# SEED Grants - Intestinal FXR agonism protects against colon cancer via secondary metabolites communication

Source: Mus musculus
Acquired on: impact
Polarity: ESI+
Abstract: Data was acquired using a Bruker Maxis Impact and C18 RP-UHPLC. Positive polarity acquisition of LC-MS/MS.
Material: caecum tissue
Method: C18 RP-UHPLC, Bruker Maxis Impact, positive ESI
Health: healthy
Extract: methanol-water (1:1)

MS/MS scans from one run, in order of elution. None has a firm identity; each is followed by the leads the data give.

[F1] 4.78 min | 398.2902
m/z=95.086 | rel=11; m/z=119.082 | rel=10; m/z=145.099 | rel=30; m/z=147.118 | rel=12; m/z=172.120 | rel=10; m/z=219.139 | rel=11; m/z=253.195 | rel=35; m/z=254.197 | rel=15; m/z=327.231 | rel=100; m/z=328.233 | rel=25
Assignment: Peaks explained: 327.231 C22H31O2+, 253.195 C19H25+, 95.086 C7H11+. C22H40NO5+; most likely C22H36O5 as [M+NH4]+. No structure assigned.
Possible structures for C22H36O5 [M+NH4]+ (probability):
  0.04 Bisnorcholic acid, CC(C(=O)O)C1CCC2C3C(O)CC4CC(O)CCC4(C)C3CC(O)C12C
  0.04 Prostalene, CCCCCC(C)(O)C=CC1C(O)CC(O)C1CC=C=CCCC(=O)OC
  0.03 CC12CCC(O)CC1CC(O)C1C3CCC(CCCC(=O)O)C3C(O)CC12
  0.89 none of these

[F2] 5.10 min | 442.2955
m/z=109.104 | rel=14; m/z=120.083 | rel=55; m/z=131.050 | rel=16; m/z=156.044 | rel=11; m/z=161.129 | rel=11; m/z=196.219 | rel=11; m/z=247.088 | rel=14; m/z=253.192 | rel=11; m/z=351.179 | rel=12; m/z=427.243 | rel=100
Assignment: Best ion formula, uncertain: C27H40NO4+. This scan alone may not settle the call. Some main peaks are unassigned, so the spectrum may be mixed.

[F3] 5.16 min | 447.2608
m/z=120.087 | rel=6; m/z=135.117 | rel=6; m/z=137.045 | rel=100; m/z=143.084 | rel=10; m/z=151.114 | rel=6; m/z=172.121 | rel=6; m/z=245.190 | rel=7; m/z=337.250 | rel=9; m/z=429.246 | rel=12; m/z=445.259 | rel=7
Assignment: Small ions: 135.117 C10H15+.

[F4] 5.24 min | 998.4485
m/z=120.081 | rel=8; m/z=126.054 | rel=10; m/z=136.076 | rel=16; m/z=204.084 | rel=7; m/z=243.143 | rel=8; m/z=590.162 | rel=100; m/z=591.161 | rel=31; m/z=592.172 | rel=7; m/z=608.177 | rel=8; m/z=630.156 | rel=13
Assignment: Small ions: 136.076 C8H10NO+, 120.081 C8H10N+. Often a marker: 136.076 (tyrosine immonium); isomers are possible.

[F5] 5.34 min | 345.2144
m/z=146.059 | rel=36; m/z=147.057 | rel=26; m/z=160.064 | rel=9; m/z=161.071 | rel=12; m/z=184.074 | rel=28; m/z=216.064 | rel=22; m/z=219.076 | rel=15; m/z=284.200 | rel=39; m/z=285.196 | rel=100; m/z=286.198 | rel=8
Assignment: No annotation.

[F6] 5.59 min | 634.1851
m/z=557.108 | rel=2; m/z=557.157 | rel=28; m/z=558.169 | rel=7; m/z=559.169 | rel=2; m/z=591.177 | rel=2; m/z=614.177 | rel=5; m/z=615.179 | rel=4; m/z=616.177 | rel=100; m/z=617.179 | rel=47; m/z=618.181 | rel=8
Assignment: Neutral losses: H2O to 616.177. Ranked ion formulas (unconfirmed): C26H31F3N3O12+ 0.33.

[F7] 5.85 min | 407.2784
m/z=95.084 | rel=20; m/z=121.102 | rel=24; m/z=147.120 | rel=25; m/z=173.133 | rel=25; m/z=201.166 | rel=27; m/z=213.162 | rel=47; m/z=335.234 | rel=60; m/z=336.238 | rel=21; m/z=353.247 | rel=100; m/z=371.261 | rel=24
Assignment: Neutral losses: 3 H2O to 353.247. Assigned ions: 353.247 C24H33O2+, 173.133 C13H17+. The ion is C24H39O5+.

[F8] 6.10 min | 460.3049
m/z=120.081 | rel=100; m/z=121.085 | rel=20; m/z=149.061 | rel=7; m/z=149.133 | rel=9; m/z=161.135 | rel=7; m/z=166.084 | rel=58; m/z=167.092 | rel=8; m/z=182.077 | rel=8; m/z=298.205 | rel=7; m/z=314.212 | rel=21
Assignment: Fragment formulas: 314.212 C20H28NO2+, 120.081 C8H10N+. C27H42NO5+; most likely C27H41NO5 as [M+H]+. No structure assigned.
